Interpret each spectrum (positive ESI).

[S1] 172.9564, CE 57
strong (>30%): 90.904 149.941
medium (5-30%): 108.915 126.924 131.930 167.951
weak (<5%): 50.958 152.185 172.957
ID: Reads as inorganic or metal-containing ion. RT = 0.7 min

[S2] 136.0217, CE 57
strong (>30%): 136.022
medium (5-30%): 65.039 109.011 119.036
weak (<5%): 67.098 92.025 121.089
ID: Neutral losses: HCN to 109.011. Assigned ions: 109.011 C6H5S+, 65.039 C5H5+. Ion formula probably C7H6NS+. The spectrum may be mixed. RT = 0.8 min

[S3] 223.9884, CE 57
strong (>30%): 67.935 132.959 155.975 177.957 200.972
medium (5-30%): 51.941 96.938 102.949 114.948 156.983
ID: Reads as inorganic or metal-containing ion. RT = 0.7 min

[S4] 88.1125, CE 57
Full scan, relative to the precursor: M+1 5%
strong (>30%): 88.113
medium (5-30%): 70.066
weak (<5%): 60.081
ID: Neutral losses: C2H4 to 60.081. Ion C5H14N+, likely [M+H]+ of C5H13N; structure open. RT = 0.7 min

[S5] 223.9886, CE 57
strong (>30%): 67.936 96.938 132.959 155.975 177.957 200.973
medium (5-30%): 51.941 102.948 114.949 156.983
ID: Reads as inorganic or metal-containing ion. RT = 0.8 min

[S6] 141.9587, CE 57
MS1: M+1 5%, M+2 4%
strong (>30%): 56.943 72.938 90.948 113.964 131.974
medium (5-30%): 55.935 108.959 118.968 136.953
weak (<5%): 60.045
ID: Reads as inorganic or metal-containing ion. RT = 0.6 min

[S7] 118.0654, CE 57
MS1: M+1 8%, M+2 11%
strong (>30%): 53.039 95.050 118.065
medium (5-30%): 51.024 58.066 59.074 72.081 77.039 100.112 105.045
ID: Peaks explained: 77.039 C6H5+, 53.039 C4H5+. Composition C8H8N+; not identified further. RT = 0.7 min

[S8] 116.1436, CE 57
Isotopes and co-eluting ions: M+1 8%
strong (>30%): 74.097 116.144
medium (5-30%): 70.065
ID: Neutral losses: C3H6 to 74.097. Ion C7H18N+, likely [M+H]+ of C7H17N; structure open. A better scan would help confirm this. RT = 0.7 min.
Possible structures for C7H17N [M+H]+ (probability): Butylisopropylamine, CCCCNC(C)C: 0.16; methanidyl(dipropyl)azanium, [CH2-][NH+](CCC)CCC: 0.03; not listed: 0.81

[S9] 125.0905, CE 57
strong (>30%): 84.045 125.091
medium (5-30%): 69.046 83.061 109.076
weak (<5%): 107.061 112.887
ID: Ion formula probably C6H10N3+. What was isolated is the M+1 isotope of that ion. The spectrum may be mixed. RT = 0.8 min

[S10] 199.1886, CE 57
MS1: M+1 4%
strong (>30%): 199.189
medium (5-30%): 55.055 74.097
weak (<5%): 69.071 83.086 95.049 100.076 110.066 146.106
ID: [M+H]+ of C12H23NO; best candidate, uncertain: Azacyclotridecan-2-one, O=C1CCCCCCCCCCCN1. What was isolated is the M+1 isotope of that ion. RT = 0.8 min

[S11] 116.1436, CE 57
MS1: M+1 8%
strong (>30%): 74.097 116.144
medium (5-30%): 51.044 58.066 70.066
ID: Neutral losses: C3H6 to 74.097. Assigned ions: 74.097 C4H12N+, 58.066 C3H8N+. Ion C7H18N+, likely [M+H]+ of C7H17N; structure open. RT = 0.6 min.
Possible structures for C7H17N [M+H]+ (probability): Butylisopropylamine, CCCCNC(C)C: 0.17; methanidyl(dipropyl)azanium, [CH2-][NH+](CCC)CCC: 0.03; not listed: 0.80

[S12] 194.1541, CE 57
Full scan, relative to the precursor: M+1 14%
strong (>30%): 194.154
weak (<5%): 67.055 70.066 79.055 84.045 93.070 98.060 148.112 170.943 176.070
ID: Neutral losses: C2H6O to 148.112. Fragments: 98.060 C5H8NO+, 93.070 C7H9+, 84.045 C4H6NO+, 79.055 C6H7+, 70.066 C4H8N+, 67.055 C5H7+. Ion C12H20NO+, likely [M+H]+ of C12H19NO; structure open. RT = 0.7 min.
Possible structures for C12H19NO [M+H]+ (probability): 1-azatricyclo[7.3.1.05,13]tridecan-2-one, O=C1CCC2CCCC3CCCN1C32: 0.15; 4-methyl-9-azatricyclo[7.3.0.03,5]dodecan-8-one, CC1C2CCC(=O)N3CCCC3CC12: 0.06; C=CCC1CCCC(=O)N2CCCC12: 0.05; not listed: 0.74

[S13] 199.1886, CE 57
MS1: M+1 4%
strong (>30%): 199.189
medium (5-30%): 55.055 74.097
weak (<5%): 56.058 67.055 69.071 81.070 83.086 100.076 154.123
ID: Likely Azacyclotridecan-2-one, O=C1CCCCCCCCCCCN1 (C12H23NO, [M+H]+). What was isolated is the M+1 isotope of that ion. RT = 0.7 min

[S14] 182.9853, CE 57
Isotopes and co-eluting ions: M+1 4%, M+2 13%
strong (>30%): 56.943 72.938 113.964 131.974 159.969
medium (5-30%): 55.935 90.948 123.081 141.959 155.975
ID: Reads as inorganic or metal-containing ion. RT = 0.7 min

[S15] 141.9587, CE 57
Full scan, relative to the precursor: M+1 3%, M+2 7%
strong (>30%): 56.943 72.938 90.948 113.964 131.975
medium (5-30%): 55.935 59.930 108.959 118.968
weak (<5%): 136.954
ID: Reads as inorganic or metal-containing ion. RT = 0.8 min

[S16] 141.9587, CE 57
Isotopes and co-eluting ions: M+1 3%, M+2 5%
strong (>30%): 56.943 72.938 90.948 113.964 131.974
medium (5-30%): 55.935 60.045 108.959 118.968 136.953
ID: Reads as inorganic or metal-containing ion. RT = 0.7 min

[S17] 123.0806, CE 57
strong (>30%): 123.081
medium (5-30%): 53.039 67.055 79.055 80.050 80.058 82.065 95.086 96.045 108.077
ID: Neutral losses: CO to 95.086. Peaks explained: 95.086 C7H11+, 79.055 C6H7+, 67.055 C5H7+, 53.039 C4H5+. Ion C8H11O+, likely [M+H]+ of C8H10O; structure open. The spectrum may be mixed. RT = 0.7 min

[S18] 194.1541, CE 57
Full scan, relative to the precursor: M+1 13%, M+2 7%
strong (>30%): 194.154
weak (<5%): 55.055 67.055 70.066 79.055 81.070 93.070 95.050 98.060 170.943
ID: Fragment formulas: 70.066 C4H8N+, 67.055 C5H7+. Ion C12H20NO+, likely [M+H]+ of C12H19NO; structure open. RT = 0.8 min.
Possible structures for C12H19NO [M+H]+ (probability): 1-azatricyclo[7.3.1.05,13]tridecan-2-one, O=C1CCC2CCCC3CCCN1C32: 0.15; 4-methyl-9-azatricyclo[7.3.0.03,5]dodecan-8-one, CC1C2CCC(=O)N3CCCC3CC12: 0.06; C=CCC1CCCC(=O)N2CCCC12: 0.05; not listed: 0.74

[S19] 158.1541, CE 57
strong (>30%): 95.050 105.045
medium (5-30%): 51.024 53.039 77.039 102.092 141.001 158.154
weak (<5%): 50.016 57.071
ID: Ion formula probably C9H20NO+. The call may need more than this one scan. Much of the strong signal is not assigned to this ion. The spectrum may be mixed. RT = 0.7 min

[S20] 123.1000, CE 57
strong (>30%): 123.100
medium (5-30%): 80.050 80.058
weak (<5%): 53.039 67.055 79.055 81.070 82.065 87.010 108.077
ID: Ion C8H12N+, likely [M+H]+ of C8H11N; structure open. What was isolated is the M+1 isotope of that ion. The spectrum may be mixed. RT = 0.8 min

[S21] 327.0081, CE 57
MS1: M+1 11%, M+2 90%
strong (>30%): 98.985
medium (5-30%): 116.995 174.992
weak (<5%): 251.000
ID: Ion formula probably C9H19Cl3O4P+. RT = 0.7 min.
Possible structures for C9H18Cl3O4P [M+H]+ (probability): Tris(1-chloro-2-propyl)phosphate, CC(CCl)OP(=O)(OC(C)CCl)OC(C)CCl: 0.30; Tris(2-chloropropyl) phosphate, CC(Cl)COP(=O)(OCC(C)Cl)OCC(C)Cl: 0.04; not listed: 0.66

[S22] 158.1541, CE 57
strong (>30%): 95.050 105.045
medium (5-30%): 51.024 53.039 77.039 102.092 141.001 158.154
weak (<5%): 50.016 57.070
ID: Ion formula probably C9H20NO+. The call may need more than this one scan. Much of the strong signal is not assigned to this ion. The spectrum may be mixed. RT = 0.8 min

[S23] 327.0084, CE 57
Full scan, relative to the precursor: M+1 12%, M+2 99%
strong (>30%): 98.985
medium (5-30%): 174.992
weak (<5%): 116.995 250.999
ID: Ion formula probably C9H19Cl3O4P+. RT = 0.7 min.
Possible structures for C9H18Cl3O4P [M+H]+ (probability): Tris(1-chloro-2-propyl)phosphate, CC(CCl)OP(=O)(OC(C)CCl)OC(C)CCl: 0.30; Tris(2-chloropropyl) phosphate, CC(Cl)COP(=O)(OCC(C)Cl)OCC(C)Cl: 0.04; not listed: 0.66

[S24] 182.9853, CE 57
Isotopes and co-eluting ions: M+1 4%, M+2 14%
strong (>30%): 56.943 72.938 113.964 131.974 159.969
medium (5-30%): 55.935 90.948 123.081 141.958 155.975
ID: Reads as inorganic or metal-containing ion. A better scan would help confirm this. RT = 0.7 min

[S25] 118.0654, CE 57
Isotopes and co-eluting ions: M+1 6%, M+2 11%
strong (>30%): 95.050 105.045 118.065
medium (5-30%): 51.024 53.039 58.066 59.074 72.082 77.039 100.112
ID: Peaks explained: 77.039 C6H5+, 53.039 C4H5+, 51.024 C4H3+. Ion formula probably C8H8N+. RT = 0.8 min

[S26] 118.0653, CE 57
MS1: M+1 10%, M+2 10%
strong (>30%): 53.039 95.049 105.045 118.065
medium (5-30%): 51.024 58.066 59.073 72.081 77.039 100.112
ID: Fragments: 53.039 C4H5+, 51.024 C4H3+. Composition C8H8N+; not identified further. RT = 0.6 min

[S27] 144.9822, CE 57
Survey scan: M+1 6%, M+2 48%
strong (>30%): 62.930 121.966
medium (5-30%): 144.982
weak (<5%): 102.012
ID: Reads as inorganic or metal-containing ion. A better scan would help confirm this. RT = 0.6 min

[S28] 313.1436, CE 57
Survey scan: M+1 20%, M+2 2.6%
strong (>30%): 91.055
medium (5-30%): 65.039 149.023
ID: Peaks explained: 149.023 C8H5O3+, 91.055 C7H7+, 65.039 C5H5+. [M+H]+ of C19H20O4; probably Benzyl butyl phthalate, CCCCOC(=O)c1ccccc1C(=O)OCc1ccccc1 or a near isomer. RT = 0.8 min.
Possible structures for C19H20O4 [M+H]+ (probability): Benzyl butyl phthalate, CCCCOC(=O)c1ccccc1C(=O)OCc1ccccc1: 0.85; not listed: 0.15

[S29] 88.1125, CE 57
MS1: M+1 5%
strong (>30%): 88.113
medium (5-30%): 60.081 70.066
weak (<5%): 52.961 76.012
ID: Neutral losses: C2H4 to 60.081. Ion formula probably C5H14N+. RT = 0.7 min

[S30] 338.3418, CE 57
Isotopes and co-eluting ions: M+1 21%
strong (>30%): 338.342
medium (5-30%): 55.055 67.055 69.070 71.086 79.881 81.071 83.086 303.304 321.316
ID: Neutral losses: NH3 to 321.316, H2O + NH3 to 303.304. Ion formula probably C22H44NO+. Possibly formed in the source. RT = 0.6 min

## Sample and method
Mass spectrometer: Thermo Q Exactive HF hybrid Orbitrap
Run type: blank
Study: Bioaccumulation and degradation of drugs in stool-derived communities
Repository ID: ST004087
